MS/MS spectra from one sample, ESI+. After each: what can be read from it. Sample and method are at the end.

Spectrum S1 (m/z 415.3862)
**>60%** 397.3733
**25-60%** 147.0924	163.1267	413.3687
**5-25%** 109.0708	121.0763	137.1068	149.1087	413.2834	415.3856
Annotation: Neutral losses: H2O to 397.3733. Fragments with one fitting formula: 137.1068 C8H13N2+, 121.0763 C7H9N2+. No confident formula. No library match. Eluted at 590 s.

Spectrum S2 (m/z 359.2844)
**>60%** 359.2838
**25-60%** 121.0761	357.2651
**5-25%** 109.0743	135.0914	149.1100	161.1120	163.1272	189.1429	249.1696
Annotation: Fragments with one fitting formula: 135.0914 C8H11N2+, 121.0761 C7H9N2+. No confident formula. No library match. Eluted at 573 s.

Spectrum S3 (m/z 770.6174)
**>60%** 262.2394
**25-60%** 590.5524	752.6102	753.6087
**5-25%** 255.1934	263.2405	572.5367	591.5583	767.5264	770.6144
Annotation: Ion C44H84NO9+, likely [M+H]+ of C44H83NO9; structure open. Eluted at 568 s.

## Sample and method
Sample origin: Homo sapiens
Instrument: maXis
Material: feces on swab
Treatment: storage in 100% ethanol
Data set: 20200205 FecalKit LCMS Evaluation
